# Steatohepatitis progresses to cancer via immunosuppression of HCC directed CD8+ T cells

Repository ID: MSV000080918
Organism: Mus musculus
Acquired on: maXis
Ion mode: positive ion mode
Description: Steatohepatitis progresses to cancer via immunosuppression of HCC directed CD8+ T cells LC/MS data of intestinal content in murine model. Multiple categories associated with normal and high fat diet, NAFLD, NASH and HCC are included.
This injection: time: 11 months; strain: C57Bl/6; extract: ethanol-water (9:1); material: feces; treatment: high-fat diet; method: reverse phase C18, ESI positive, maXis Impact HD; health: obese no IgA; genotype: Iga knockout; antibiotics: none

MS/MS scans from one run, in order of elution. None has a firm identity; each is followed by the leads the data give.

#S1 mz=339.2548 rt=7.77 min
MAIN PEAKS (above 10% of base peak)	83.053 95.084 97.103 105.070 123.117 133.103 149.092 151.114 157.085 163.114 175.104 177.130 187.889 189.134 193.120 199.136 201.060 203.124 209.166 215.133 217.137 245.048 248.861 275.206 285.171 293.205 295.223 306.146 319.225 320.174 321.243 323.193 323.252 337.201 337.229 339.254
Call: Best ion formula, uncertain: C20H35O4+. Much of the strong signal is not assigned to this ion.

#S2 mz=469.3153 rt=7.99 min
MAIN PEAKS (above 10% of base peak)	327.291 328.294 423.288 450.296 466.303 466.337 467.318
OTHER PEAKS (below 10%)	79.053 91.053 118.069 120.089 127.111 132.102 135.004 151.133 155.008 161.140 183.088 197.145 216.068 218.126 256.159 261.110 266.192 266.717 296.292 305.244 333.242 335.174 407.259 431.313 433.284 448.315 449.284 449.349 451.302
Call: Best ion formula, uncertain: C22H47NO7P+. What was isolated is the M+1 isotope of that ion. Confidence 0.74.

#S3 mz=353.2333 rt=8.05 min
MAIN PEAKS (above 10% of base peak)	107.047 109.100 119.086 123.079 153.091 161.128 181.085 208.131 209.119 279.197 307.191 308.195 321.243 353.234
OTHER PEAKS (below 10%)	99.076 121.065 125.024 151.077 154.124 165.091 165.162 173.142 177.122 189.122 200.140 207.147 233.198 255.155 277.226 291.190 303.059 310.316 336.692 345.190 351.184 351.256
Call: Ion C20H33O5+, likely [M+H]+ of C20H32O5; structure open. Confidence 0.75.

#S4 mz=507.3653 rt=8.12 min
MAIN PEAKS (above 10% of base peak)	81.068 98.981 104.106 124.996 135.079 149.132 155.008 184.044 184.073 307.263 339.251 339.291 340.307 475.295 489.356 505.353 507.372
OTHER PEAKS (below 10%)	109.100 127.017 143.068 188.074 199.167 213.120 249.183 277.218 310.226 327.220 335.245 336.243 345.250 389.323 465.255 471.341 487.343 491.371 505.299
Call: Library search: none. No confident formula. By mass alone: 149.132 C11H17+, 104.106 C5H14NO+. Often a marker: 104.106 (choline); isomers are possible.

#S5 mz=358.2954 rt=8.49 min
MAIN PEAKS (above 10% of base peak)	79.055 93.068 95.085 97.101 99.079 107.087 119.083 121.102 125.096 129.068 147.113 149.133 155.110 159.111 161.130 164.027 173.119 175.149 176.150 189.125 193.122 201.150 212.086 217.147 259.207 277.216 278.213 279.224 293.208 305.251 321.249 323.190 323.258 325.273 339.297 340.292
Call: Assigned ions: 323.258 C20H35O3+, 277.216 C18H29O2+, 259.207 C18H27O+, 201.150 C11H21O3+, 175.149 C13H19+, 107.087 C8H11+. Best ion formula, uncertain: C20H40NO4+. Much of the strong signal is not assigned to this ion.

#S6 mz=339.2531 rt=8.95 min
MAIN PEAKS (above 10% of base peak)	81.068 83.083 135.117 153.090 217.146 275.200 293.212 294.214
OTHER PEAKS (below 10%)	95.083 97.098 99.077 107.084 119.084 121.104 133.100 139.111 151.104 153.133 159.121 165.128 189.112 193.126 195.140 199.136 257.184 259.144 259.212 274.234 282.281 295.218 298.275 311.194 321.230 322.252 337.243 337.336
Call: Ion C20H35O4+, likely [M+H]+ of C20H34O4; structure open. Confidence 0.75.

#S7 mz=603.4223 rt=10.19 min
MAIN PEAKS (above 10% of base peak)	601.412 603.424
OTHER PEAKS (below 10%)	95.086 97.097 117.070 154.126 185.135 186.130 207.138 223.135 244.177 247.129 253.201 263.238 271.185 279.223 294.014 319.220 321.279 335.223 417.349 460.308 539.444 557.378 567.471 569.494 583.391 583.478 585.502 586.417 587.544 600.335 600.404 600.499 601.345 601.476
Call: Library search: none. No confident formula. Losses from the precursor: C2H6O to 557.378. By mass alone: 117.070 C9H9+, 95.086 C7H11+.

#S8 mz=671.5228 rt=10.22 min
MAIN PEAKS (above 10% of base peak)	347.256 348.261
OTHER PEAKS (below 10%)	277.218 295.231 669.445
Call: Best ion formula, uncertain: C40H72NaO6+. Likely class: Prenol lipids. Confidence 0.85.

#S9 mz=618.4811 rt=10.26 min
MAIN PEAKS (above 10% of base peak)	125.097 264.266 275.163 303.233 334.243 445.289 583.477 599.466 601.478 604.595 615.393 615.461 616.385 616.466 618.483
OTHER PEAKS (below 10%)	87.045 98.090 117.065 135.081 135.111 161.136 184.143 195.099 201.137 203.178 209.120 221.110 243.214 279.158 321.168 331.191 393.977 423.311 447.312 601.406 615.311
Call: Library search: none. No confident formula. By mass alone: 135.081 C9H11O+, 125.097 C8H13O+, 117.065 C4H9N2O2+.

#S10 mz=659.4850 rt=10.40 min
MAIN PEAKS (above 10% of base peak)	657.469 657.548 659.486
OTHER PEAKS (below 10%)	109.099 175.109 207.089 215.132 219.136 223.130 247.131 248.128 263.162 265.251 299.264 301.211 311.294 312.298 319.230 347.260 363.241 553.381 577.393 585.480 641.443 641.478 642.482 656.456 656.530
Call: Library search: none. Formula candidates: C35H67N2O9+ (67% of fragment height).

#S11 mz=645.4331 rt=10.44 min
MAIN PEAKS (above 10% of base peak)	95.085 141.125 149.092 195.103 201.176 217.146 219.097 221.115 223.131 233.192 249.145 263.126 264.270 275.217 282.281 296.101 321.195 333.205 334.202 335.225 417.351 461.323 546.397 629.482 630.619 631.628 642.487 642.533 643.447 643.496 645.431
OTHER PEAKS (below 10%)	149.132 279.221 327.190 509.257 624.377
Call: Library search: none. No confident formula. By mass alone: 149.132 C11H17+, 95.085 C7H11+.

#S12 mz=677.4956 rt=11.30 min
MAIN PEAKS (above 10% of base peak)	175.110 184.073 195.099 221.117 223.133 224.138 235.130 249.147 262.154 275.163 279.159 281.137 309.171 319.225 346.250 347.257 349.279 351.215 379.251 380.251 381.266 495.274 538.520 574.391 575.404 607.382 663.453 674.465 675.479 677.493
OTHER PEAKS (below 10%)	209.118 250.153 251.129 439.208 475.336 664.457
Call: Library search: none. Formula candidates: C38H70NaO8+ (83% of fragment height).

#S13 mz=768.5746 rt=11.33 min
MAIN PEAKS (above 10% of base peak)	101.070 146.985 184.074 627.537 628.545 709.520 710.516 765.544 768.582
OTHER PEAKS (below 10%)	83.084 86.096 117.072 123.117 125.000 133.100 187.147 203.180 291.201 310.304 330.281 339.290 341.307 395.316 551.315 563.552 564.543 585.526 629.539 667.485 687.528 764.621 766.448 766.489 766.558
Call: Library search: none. No confident formula. By mass alone: 101.070 C4H9N2O+, 86.096 C5H12N+.

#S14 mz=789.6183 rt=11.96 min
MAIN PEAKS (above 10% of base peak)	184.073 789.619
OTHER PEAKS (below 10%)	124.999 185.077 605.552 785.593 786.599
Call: Probably PC 36:1, C44H86NO8P, as [M+H]+. What was isolated is the M+1 isotope of that ion. Confidence 0.77.

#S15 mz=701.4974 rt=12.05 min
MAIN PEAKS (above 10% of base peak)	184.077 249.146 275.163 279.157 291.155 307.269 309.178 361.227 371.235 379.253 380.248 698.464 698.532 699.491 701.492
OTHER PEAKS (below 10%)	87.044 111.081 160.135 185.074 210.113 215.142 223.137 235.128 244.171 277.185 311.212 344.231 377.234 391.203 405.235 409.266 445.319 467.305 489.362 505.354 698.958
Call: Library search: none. No confident formula. By mass alone: 111.081 C7H11O+, 87.044 C4H7O2+.

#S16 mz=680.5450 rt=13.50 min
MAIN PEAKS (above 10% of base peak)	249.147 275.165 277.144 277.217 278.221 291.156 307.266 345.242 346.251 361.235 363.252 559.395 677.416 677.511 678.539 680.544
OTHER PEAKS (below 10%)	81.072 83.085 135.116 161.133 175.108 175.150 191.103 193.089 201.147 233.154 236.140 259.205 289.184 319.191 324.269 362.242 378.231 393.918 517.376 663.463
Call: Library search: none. No confident formula. By mass alone: 161.133 C12H17+, 83.085 C6H11+.

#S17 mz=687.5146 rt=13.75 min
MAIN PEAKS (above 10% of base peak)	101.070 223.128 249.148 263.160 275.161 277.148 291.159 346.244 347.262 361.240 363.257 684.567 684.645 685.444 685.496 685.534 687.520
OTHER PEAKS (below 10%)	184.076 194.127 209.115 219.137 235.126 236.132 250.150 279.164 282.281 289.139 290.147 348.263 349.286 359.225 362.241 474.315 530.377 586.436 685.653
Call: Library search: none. No confident formula. By mass alone: 101.070 C4H9N2O+.

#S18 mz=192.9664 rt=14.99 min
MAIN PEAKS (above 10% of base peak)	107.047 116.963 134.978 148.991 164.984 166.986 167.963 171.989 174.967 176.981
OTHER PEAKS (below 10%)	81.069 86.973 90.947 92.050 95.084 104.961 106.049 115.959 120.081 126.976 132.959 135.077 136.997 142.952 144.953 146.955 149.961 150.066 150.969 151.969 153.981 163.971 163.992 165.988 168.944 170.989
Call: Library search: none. No confident formula.
